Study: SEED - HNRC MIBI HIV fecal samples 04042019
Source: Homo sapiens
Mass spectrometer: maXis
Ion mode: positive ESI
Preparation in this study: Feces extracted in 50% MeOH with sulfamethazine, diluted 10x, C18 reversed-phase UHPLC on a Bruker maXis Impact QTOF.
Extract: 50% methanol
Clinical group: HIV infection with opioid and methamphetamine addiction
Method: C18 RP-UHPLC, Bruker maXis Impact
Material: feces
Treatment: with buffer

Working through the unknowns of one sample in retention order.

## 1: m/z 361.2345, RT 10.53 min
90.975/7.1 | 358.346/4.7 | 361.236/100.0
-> Tentative composition C20H34NaO4+. A better scan would help confirm this.

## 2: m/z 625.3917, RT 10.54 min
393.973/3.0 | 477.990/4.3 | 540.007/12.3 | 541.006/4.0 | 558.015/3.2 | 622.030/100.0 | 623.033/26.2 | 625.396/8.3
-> Tentative composition C32H58NaO10+. This ion alone may not settle the call. Much of the strong signal is not assigned to this ion.

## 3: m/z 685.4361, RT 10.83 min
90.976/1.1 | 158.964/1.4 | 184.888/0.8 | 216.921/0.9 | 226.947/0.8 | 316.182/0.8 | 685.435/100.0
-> Ion formula C42H63NaO4P+; adduct and structure open. This ion alone may not settle the call.

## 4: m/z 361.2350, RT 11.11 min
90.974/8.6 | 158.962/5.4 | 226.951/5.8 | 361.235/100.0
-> Tentative composition C20H34NaO4+. A better scan would help confirm this.

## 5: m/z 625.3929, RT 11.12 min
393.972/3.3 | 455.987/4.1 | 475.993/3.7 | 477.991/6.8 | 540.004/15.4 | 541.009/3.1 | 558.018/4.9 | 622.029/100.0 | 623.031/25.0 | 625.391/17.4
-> Tentative composition C34H57O10+. The call may need more than this one scan. Much of the strong signal is not assigned to this ion.

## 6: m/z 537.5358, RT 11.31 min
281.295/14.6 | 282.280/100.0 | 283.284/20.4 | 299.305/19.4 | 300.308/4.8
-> Ion formula C34H69N2O2+; adduct and structure open.

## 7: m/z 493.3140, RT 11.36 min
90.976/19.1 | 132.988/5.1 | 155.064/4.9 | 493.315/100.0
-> Ion formula C26H46NaO7+; adduct and structure open. This ion alone may not settle the call.

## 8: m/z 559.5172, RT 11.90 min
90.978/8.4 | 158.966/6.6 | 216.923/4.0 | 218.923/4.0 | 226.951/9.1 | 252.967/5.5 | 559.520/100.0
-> Likely inorganic or metal-containing ion. Confidence 0.80.
